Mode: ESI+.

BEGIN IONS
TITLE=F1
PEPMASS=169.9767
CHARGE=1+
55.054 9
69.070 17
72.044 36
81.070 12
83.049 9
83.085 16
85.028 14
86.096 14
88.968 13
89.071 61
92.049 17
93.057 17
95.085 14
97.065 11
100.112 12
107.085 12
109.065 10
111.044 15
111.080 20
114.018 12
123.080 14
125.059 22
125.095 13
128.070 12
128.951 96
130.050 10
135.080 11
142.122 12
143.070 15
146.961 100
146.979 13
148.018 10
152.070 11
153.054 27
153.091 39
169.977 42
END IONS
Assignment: Unassigned. tR 5.2 min.

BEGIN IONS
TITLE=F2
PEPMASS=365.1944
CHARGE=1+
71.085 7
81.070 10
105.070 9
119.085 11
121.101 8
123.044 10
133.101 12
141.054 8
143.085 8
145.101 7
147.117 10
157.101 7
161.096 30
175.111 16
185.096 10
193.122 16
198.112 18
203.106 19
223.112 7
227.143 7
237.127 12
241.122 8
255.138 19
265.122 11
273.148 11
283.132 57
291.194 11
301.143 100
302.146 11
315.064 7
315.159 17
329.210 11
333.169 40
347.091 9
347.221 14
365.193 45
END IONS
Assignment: Likely formula C20H28O6 ([M+H]+, ion C20H29O6+). tR 5.3 min.
Candidates for C20H28O6 [M+H]+, with the chance of each: 14% COC(=O)CC1(CC=C(C)CCC=C(C)C(=O)OC)CC(=O)CCC1=O | 86% something else
Peak assignments: 71.085 C5H11+ | 81.070 C6H9+ | 105.070 C8H9+ | 119.085 C9H11+ | 121.101 C9H13+ | 123.044 C7H7O2+ | 133.101 C10H13+ | 141.054 C7H9O3+ | 143.085 C11H11+ | 145.101 C11H13+ | 147.117 C11H15+ | 157.101 C12H13+ | 161.096 C11H13O+ | 175.111 C12H15O+ (C8H14O5 lost) | 185.096 C13H13O+ (C7H16O5 lost) | 193.122 C12H17O2+ (C8H12O4 lost) | 203.106 C13H15O2+ (C7H14O4 lost) | 227.143 C16H19O+ (C4H10O5 lost) | 237.127 C17H17O+ (C3H12O5 lost) | 255.138 C17H19O2+ (C3H10O4 lost) | 265.122 C18H17O2+ (C2H12O4 lost) | 273.148 C17H21O3+ (C3H8O3 lost) | 283.132 C18H19O3+ (C2H10O3 lost) | 291.194 C18H27O3+ (C2H2O3 lost) | 301.143 C18H21O4+ (C2H8O2 lost) | 315.159 C19H23O4+ (CH6O2 lost) | 333.169 C19H25O5+ (CH4O lost) | 365.193 C20H29O6+ (precursor)

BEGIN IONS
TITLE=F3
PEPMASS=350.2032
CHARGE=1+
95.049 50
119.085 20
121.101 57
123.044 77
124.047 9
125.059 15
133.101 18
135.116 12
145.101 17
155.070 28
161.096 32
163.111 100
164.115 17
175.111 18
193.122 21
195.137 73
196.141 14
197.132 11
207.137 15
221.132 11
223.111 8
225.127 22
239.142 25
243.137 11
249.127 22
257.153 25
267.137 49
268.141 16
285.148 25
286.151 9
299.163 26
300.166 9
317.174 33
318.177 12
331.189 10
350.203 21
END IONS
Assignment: Low-mass fragments fit 163.111 C11H15O+, 155.070 C8H11O3+, 145.101 C11H13+, 135.116 C10H15+, 133.101 C10H13+, 125.059 C7H9O2+, 123.044 C7H7O2+, 121.101 C9H13+, 119.085 C9H11+, 95.049 C6H7O+. tR 5.5 min.

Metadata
Instrument: Q Exactive
Study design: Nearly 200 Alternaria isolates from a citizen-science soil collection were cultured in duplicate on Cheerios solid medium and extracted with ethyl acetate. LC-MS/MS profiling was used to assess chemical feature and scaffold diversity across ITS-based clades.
This injection: method: C18 reverse phase, positive ESI, Q Exactive; run type: standard; material: altertoxin II; extract: ethyl acetate
Dataset: Chemical and Genetic Fungal Diversity
